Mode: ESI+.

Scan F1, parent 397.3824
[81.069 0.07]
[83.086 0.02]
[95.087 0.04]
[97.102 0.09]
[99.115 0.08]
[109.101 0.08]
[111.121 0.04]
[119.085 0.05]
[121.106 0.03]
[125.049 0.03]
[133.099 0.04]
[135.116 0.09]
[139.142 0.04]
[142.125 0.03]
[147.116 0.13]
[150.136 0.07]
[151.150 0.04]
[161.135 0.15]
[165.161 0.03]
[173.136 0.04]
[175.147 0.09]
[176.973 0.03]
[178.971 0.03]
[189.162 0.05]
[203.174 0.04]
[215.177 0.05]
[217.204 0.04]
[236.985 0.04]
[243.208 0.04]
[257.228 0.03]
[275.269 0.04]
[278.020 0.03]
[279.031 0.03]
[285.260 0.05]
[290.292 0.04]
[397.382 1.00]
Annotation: Best ion formula, uncertain: C29H49+. RT = 11.4 min

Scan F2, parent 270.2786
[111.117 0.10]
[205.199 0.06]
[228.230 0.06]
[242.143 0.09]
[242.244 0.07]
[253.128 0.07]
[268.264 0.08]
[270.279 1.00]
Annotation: Best ion formula, uncertain: C17H36NO+. RT = 11.4 min

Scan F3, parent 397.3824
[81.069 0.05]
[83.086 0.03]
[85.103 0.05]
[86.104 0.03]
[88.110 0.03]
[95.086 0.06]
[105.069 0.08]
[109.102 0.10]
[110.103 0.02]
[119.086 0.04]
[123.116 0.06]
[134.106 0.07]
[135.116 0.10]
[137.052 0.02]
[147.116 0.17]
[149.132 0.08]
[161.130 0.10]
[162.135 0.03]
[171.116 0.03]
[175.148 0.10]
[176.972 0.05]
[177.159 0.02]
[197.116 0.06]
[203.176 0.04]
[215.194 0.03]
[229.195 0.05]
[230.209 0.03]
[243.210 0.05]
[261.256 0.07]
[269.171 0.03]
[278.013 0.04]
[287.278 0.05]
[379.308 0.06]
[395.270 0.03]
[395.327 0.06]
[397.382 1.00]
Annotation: Composition C29H49+; not identified further. RT = 11.4 min

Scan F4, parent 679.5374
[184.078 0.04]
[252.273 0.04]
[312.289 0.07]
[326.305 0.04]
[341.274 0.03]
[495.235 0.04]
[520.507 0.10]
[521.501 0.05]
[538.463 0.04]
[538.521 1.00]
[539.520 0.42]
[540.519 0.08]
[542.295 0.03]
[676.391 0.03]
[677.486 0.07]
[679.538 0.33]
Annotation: Tentatively the lipid PE-Cer 34:0;O3 (C36H75N2O7P, [M+H]+). RT = 11.4 min

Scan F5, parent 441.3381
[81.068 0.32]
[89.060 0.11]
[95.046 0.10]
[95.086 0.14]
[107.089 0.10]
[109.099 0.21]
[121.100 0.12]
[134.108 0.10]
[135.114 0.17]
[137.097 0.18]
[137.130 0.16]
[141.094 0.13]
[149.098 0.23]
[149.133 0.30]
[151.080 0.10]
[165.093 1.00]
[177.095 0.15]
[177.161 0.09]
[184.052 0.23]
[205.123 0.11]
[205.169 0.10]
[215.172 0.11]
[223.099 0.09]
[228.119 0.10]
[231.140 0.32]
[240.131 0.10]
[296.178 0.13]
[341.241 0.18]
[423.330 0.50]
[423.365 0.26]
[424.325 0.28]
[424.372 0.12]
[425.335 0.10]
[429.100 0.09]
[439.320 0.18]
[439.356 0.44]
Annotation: Best ion formula, uncertain: C29H45O3+. A better scan would help confirm this. Much of the strong signal is not assigned to this ion. RT = 11.4 min

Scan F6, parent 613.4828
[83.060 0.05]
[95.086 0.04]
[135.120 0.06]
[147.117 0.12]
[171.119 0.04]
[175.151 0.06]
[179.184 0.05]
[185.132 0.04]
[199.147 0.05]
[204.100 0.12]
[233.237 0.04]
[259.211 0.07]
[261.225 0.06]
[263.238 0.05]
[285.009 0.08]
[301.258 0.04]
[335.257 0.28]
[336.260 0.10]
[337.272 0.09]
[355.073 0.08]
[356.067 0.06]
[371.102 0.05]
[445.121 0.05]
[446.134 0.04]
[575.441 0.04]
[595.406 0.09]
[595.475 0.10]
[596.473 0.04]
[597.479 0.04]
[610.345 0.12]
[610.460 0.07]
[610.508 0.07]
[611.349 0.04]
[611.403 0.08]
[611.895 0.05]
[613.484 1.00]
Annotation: C39H65O5+; most likely C39H64O5 as [M+H]+. No structure assigned. RT = 11.4 min

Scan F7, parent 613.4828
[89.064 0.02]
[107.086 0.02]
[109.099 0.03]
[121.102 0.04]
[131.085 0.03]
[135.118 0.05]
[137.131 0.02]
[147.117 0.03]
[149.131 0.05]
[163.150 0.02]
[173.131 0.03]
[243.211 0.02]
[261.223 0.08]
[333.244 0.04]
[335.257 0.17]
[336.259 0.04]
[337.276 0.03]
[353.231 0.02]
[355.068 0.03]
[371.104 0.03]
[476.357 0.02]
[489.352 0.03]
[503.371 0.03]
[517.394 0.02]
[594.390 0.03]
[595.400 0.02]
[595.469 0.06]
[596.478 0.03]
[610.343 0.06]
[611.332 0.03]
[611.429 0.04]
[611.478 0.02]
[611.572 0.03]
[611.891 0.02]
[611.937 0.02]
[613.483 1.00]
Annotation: C39H65O5+; most likely C39H64O5 as [M+H]+. No structure assigned. RT = 11.4 min

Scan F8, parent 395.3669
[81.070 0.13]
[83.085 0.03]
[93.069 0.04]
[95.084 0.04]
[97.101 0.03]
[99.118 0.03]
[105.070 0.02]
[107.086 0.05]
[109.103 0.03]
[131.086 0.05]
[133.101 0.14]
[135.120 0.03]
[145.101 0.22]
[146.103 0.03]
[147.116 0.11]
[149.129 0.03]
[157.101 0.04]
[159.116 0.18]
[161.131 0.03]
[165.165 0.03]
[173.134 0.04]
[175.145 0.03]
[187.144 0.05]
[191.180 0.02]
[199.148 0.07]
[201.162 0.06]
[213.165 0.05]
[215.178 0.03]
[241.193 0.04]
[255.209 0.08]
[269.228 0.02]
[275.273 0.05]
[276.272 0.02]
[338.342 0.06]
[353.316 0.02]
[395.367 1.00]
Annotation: Best ion formula, uncertain: C29H47+. RT = 11.5 min.
Candidates, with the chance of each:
Ikshusterol, CCC(CCC(C)C1CCC2C3C(O)C=C4CC(O)CCC4(C)C3CCC12C)C(C)C as [M+H-2H2O]+ 19%
Stigmast-4-ene-3,6-diol, CCC(CCC(C)C1CCC2C3CC(O)C4=CC(O)CCC4(C)C3CCC12C)C(C)C as [M+H-2H2O]+ 4%
CCC(CCC(C)C1CCC2C3C=CC4=CC=CCC4(C)C3CCC12C)C(C)C as [M+H]+ 4%
none of these 73%

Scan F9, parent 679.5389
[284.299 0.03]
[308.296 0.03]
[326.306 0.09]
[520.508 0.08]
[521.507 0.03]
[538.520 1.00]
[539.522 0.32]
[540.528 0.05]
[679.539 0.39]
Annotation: Neutral losses: C2H8NO4P to 538.520. Tentatively the lipid PE-Cer 34:0;O3 (C36H75N2O7P, [M+H]+). RT = 11.5 min

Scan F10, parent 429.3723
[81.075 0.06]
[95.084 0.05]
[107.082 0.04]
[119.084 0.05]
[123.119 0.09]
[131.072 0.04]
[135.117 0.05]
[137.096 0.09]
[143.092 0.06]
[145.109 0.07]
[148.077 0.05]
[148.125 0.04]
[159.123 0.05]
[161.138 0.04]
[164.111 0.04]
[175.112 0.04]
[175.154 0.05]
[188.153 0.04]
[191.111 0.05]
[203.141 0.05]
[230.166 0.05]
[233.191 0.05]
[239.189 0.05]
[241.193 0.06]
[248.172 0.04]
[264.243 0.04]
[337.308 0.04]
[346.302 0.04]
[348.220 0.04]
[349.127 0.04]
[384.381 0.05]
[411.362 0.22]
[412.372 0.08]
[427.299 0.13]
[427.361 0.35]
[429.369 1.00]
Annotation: Neutral losses: H2O to 411.362. Fragments with one fitting formula: 135.117 C10H15+, 107.082 C3H11N2O2+. No confident formula. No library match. RT = 11.5 min

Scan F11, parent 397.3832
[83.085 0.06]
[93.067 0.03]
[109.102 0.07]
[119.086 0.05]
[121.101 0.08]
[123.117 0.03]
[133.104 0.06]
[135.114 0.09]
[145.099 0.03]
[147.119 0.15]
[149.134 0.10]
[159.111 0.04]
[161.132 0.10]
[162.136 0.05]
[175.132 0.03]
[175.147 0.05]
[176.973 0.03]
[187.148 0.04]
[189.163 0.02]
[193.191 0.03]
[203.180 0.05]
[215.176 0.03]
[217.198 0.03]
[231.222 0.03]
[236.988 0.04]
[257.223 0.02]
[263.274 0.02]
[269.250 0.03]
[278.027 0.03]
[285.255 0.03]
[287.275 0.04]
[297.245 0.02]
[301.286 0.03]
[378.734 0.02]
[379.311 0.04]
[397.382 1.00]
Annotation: Composition C29H49+; not identified further. A better scan would help confirm this. RT = 11.4 min

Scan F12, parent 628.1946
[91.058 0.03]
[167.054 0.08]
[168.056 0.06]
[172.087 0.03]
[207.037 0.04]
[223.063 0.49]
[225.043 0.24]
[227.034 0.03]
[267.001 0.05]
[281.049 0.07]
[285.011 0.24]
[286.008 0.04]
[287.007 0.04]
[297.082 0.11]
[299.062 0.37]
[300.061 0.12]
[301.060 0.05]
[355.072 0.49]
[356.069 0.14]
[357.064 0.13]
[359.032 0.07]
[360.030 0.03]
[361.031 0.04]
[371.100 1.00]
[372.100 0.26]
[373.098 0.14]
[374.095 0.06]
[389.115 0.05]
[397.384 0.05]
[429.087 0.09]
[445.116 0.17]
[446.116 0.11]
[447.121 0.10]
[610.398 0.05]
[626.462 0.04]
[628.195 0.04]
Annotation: Reads as siloxane background ion. RT = 11.4 min

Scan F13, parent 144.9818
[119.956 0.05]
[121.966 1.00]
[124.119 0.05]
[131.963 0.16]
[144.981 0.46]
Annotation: Reads as inorganic or metal-containing ion. RT = 11.4 min

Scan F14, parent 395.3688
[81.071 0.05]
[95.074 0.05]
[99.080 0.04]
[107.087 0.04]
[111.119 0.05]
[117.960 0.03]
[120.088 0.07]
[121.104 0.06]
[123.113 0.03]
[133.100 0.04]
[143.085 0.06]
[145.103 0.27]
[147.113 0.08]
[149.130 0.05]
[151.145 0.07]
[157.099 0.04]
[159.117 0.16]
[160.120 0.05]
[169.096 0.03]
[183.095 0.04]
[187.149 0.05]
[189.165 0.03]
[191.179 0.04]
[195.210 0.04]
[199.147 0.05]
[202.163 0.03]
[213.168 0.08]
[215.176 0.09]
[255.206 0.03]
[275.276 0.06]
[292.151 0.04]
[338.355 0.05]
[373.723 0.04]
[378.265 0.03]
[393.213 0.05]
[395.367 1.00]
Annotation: Best ion formula, uncertain: C29H47+. A better scan would help confirm this. RT = 11.5 min

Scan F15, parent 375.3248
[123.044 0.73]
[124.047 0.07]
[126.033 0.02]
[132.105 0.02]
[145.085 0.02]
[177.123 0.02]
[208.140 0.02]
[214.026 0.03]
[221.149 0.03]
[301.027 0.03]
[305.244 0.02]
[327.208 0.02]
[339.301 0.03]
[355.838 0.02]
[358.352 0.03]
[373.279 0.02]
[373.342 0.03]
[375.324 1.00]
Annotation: C25H43O2+; most likely C25H42O2 as [M+H]+. No structure assigned. A better scan would help confirm this. RT = 11.5 min.
Candidates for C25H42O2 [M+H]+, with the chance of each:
2-nonadecylcyclohexa-2,5-diene-1,4-dione, CCCCCCCCCCCCCCCCCCCC1=CC(=O)C=CC1=O 21%
2-nonadec-1-enylbenzene-1,3-diol, CCCCCCCCCCCCCCCCCC=Cc1c(O)cccc1O 14%
2-(4,8,12-trimethyltridecyl)-3,4-dihydro-2H-chromen-6-ol, CC(C)CCCC(C)CCCC(C)CCCC1CCc2cc(O)ccc2O1 3%
none of these 62%

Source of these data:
Species: Mus musculus
MS platform: maXis
Preparation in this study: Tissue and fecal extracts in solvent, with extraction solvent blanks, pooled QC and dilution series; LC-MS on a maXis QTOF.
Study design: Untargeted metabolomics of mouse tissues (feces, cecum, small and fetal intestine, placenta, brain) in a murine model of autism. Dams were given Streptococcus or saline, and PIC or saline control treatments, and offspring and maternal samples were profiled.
Data set: CalTech murine model autism study
